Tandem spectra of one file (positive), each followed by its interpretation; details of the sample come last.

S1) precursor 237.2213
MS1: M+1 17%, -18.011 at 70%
vs (> 50 %) at m/z 237.2210 [C16H29O+ (precursor)].
m (4–15 %) at m/z 219.2108 [C16H27+] 202.0894 103.0392 97.1012 [C7H13+] 135.1169 [C10H15+].
w (≤ 4 %) at m/z 163.1487 [C12H19+] 76.0663 55.9062 71.8942.
What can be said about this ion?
Tentative composition C16H29O+. Estimated probability 0.87. It comes off at 295 s. Collision energy 23.
Candidates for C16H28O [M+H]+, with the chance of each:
  4-cadinen-11,13-diol, CCC(C)(O)C1CCC(C)C2CCC(C)=CC21, p=0.10
  something else, p=0.90

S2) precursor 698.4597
vs (> 50 %) at m/z 184.0735 [C5H15NO4P+] 664.4554.
m (4–15 %) at m/z 369.1226 88.0208 295.1030 537.3420 76.0103 639.3628 100.0850 624.4370 293.9659 212.2709 621.4411 173.0168.
What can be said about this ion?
Tentative composition C34H69NO11P+. This ion alone may not settle the call. Estimated probability 0.50. The spectrum may be mixed. It comes off at 294 s. Collision energy 23.

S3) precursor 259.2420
vs (> 50 %) at m/z 259.2419 [C19H31+ (precursor)].
m (4–15 %) at m/z 203.0805 203.1795 [C15H23+] 135.1166 [C10H15+] 149.1327 [C11H17+].
w (≤ 4 %) at m/z 161.1322 [C12H17+] 163.1481 [C12H19+] 177.1637 [C13H21+] 189.1637 [C14H21+] 109.1009 [C8H13+] 123.1164 [C9H15+] 162.0065 223.7402 231.0439.
Identity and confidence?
Ion formula C19H31+; adduct and structure open. Estimated probability 1.00. It comes off at 294 s. Collision energy 23.

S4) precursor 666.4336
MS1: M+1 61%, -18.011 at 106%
vs (> 50 %) at m/z 184.0734 [C5H15NO4P+].
s (15–50 %) at m/z 666.4313 [C33H65NO10P+ (precursor)].
m (4–15 %) at m/z 481.3881 [C29H53O5+].
w (≤ 4 %) at m/z 101.0891 95.8949 88.9783 139.0081 538.5534 428.9262 214.9985.
Best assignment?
Tentatively the lipid PC 25:1;O2 (C33H64NO10P, [M+H]+). Estimated probability 0.57. It comes off at 291 s. Collision energy 23.

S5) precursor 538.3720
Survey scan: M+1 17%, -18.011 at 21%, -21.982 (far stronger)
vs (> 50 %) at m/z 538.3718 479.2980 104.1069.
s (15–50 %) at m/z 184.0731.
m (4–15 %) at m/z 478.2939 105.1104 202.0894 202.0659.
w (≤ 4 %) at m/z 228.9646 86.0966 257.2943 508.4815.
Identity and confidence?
Precursor loses C3H9N to 479.2980. It comes off at 291 s. Collision energy 23.

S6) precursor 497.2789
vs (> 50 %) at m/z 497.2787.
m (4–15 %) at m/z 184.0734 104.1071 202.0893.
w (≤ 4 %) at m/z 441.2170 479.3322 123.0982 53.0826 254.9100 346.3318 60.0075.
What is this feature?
No annotation. The spectrum may be mixed. It comes off at 290 s. Collision energy 23.

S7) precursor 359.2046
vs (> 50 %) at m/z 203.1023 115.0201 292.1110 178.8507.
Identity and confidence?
Tentative composition C21H28NO4+. What was isolated is the M+1 isotope of that ion. The spectrum may be mixed. It comes off at 297 s. Collision energy 23.

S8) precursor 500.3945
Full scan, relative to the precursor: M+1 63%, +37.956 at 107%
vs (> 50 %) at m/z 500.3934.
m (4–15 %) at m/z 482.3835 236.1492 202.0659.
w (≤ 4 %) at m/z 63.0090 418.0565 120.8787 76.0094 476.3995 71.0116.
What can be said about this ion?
Tentative composition C28H54NO6+. It comes off at 293 s. Collision energy 23.

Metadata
Sample origin: Homo sapiens
Mass spectrometer: Thermo Orbitrap Exploris 240
Sample metadata: treatment: HCMV infection (TB40/E-GFP); strain: HFF-hTERT fibroblasts; time: 48 hours post infection; material: cultured fibroblast cells; chromatography: Reversed phase; Phenomenex Kinetex C18 (100 x 2.1mm,2.6um)
Project: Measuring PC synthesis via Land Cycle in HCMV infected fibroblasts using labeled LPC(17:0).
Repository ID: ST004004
